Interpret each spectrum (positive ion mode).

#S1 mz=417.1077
INTENSE [over 30%]: 185.038 143.082 [C6H11N2O2+] 97.076 [C5H9N2+] 86.097 [C5H12N+]. MODERATE [10 to 30%]: 312.101 [C13H18N3O4S+] 213.160 199.054 [C8H11N2O2S+] 185.165 167.027 [C7H7N2OS+] 152.016 [C7H6NOS+] 141.048 [C6H9N2S+] 139.032 [C6H7N2S+] 126.037 [C6H8NS+] 108.069 [C6H8N2+•] 72.081 [C4H10N+] 70.066 [C4H8N+]. FAINT [up to 10%]: 205.081 [C7H13N2O5+] 196.006 [C8H6NO3S+].
Interpretation: [M+H]+ of C15H20N4O8S; a weak lead is O-Carbamoyl-deacetylcephalosporin C, NC(=O)OCC1=C(C(=O)O)N2C(=O)C(NC(=O)CCCC(N)C(=O)O)C2SC1 or something close to it. Likely class: Lactams. Observed at 7.3 min.
Ranked candidates for C15H20N4O8S [M+H]+: O-Carbamoyl-deacetylcephalosporin C, NC(=O)OCC1=C(C(=O)O)N2C(=O)C(NC(=O)CCCC(N)C(=O)O)C2SC1, p=0.42; not listed, p=0.58

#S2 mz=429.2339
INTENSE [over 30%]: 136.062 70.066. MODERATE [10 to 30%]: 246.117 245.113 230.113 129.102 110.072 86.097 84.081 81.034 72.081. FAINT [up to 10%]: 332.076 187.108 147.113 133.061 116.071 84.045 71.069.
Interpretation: Fragments with one fitting formula: 147.113 C6H15N2O2+, 136.062 C5H6N5+, 129.102 C6H13N2O+, 116.071 C5H10NO2+, 110.072 C5H8N3+, 86.097 C5H12N+, 84.081 C5H10N+, 84.045 C4H6NO+, 81.034 C5H5O+, 72.081 C4H10N+, 70.066 C4H8N+. Observed at 7.3 min.

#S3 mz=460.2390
INTENSE [over 30%]: 166.072 [C6H8N5O+]. MODERATE [10 to 30%]: 167.056 [C6H7N4O2+] 86.097 [C5H12N+] 72.081 [C4H10N+] 70.066 [C4H8N+]. FAINT [up to 10%]: 246.117 245.113 [C10H17N2O5+] 201.087 197.129 175.119 [C6H15N4O2+] 159.113 159.092 129.102 [C6H13N2O+] 129.066 116.071 102.055 84.081 [C5H10N+] 84.045 [C4H6NO+].
Interpretation: Ion formula C19H34N5O8+; adduct and structure open. This scan alone may not settle the call. Observed at 7.3 min.

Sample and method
Source: Streptomyces clavuligerus
MS platform: Q Exactive
Extract: methanol
Genotype: nocE overexpression
Data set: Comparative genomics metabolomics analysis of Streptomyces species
